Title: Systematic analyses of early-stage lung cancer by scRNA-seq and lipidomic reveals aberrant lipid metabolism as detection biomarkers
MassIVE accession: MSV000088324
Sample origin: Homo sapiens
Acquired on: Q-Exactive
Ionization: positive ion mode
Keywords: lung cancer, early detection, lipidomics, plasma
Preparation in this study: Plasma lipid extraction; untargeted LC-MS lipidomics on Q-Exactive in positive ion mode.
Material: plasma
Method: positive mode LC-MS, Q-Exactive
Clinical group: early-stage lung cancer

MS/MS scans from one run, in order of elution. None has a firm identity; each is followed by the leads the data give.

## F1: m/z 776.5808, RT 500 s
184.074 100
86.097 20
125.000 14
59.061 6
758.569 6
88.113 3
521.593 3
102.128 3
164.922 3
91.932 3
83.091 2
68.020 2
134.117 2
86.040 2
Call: Likely formula C42H82NO9P ([M+H]+, ion C42H83NO9P+).
Peak formulas, by exact mass: 758.569 = C42H81NO8P+; 184.074 = C5H15NO4P+; 125.000 = C2H6O4P+; 86.097 = C5H12N+

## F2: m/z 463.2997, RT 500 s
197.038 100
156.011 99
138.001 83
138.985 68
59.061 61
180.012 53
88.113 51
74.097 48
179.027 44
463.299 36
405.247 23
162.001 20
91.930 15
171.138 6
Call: By mass alone: 88.113 C5H14N+, 74.097 C4H12N+, 59.061 C2H7N2+. Tentative formulas, best first: C26H43N2O3S+ (82% of fragment height). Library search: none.

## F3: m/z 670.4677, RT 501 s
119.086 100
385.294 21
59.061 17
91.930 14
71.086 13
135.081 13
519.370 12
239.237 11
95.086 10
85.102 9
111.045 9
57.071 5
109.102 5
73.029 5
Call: Likely formula C40H60O7 ([M+NH4]+, ion C40H64NO7+).
Peak formulas, by exact mass: 519.370 = C31H51O6+; 385.294 = C22H41O5+; 239.237 = C16H31O+; 135.081 = C9H11O+; 119.086 = C9H11+; 111.045 = C6H7O2+; 109.102 = C8H13+; 95.086 = C7H11+; 85.102 = C6H13+; 73.029 = C3H5O2+; 71.086 = C5H11+; 57.071 = C4H9+

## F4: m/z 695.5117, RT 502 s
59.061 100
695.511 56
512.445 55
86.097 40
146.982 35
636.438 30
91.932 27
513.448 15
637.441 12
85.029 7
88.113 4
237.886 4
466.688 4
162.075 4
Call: Likely formula C37H73N2O6P ([M+Na]+, ion C37H73N2NaO6P+).
Peak formulas, by exact mass: 695.511 = precursor; 636.438 = C34H64NNaO6P+; 512.445 = C32H59NNaO2+; 88.113 = C5H14N+; 86.097 = C5H12N+; 85.029 = C4H5O2+; 59.061 = C2H7N2+

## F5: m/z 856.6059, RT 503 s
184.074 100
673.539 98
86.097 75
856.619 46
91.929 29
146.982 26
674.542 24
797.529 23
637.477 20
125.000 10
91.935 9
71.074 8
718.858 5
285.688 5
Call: Tentative composition C45H88NNaO10P+. Likely class: Glycerophospholipids. Another ion of the same compound would help confirm this.
Peak formulas, by exact mass: 856.619 = precursor; 146.982 = C2H5NaO4P+; 86.097 = C5H12N+

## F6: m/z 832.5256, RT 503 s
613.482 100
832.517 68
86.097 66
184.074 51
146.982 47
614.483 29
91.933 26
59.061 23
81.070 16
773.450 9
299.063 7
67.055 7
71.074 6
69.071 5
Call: By mass alone: 86.097 C5H12N+, 81.070 C6H9+, 69.071 C5H9+, 67.055 C5H7+, 59.061 C2H7N2+. No confident formula. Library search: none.

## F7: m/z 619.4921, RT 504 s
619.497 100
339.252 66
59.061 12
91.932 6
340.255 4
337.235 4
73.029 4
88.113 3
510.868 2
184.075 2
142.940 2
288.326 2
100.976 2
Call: By mass alone: 88.113 C5H14N+, 73.029 C3H5O2+, 59.061 C2H7N2+. No confident formula. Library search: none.

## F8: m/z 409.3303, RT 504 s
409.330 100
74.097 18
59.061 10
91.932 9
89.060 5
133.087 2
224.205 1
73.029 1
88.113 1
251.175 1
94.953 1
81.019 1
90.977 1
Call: By mass alone: 89.060 C4H9O2+, 88.113 C5H14N+, 74.097 C4H12N+, 73.029 C3H5O2+, 59.061 C2H7N2+. Often a marker: 89.060 (polyethylene glycol unit); isomers are possible. No confident formula. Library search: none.

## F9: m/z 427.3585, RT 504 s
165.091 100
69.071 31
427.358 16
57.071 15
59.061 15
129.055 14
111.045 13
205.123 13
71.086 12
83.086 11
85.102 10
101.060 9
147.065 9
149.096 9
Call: Likely formula C29H46O2 ([M+H]+, ion C29H47O2+). A better scan would help confirm this.
Peak formulas, by exact mass: 427.358 = precursor; 205.123 = C13H17O2+; 165.091 = C10H13O2+; 149.096 = C10H13O+; 111.045 = C6H7O2+; 101.060 = C5H9O2+; 85.102 = C6H13+; 83.086 = C6H11+; 71.086 = C5H11+; 69.071 = C5H9+; 57.071 = C4H9+
Chance of each structure for C29H46O2 [M+H]+: 44% CC(C)=CCCC(C)=CCCC(C)CCCC1(C)CCc2c(C)c(O)c(C)c(C)c2O1; 56% not listed

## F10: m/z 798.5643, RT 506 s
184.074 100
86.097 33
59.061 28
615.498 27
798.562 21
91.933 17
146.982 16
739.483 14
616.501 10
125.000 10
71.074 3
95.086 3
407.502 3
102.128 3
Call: Tentative composition C42H82NNaO9P+. Another ion of the same compound would help confirm this.
Peak formulas, by exact mass: 798.562 = precursor; 146.982 = C2H5NaO4P+; 86.097 = C5H12N+

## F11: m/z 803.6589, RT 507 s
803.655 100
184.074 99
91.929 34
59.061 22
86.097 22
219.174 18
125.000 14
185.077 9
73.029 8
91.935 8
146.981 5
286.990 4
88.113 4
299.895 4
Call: By mass alone: 86.097 C5H12N+, 73.029 C3H5O2+, 59.061 C2H7N2+. No confident formula. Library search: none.

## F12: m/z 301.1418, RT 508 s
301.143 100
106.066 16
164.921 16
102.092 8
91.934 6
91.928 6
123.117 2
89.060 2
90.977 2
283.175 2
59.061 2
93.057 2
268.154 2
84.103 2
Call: By mass alone: 123.117 C9H15+, 106.066 C7H8N+, 89.060 C4H9O2+, 59.061 C2H7N2+. No confident formula. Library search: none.

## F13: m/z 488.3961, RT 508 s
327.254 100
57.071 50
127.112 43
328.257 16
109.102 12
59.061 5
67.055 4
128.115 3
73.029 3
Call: Tentative composition C27H54NO6+.
Peak formulas, by exact mass: 327.254 = C19H35O4+; 127.112 = C8H15O+; 109.102 = C8H13+; 67.055 = C5H7+; 57.071 = C4H9+

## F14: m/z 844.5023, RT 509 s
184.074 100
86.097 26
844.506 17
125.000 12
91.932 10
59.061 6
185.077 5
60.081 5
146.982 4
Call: By mass alone: 86.097 C5H12N+, 59.061 C2H7N2+. No confident formula. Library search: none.

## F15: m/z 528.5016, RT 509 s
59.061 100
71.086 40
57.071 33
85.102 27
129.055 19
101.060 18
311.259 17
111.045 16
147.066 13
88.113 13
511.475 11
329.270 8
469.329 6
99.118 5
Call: Likely formula C32H62O4 ([M+NH4]+, ion C32H66NO4+). Likely class: Fatty Acyls.
Peak formulas, by exact mass: 511.475 = C32H63O4+; 329.270 = C19H37O4+; 147.066 = C6H11O4+; 129.055 = C6H9O3+; 111.045 = C6H7O2+; 101.060 = C5H9O2+; 99.118 = C7H15+; 85.102 = C6H13+; 71.086 = C5H11+; 57.071 = C4H9+
Chance of each structure for C32H62O4 [M+NH4]+: 16% bis(11-methyldodecyl) hexanedioate, CC(C)CCCCCCCCCCOC(=O)CCCCC(=O)OCCCCCCCCCCC(C)C; 12% ditridecyl hexanedioate, CCCCCCCCCCCCCOC(=O)CCCCC(=O)OCCCCCCCCCCCCC; 72% not listed
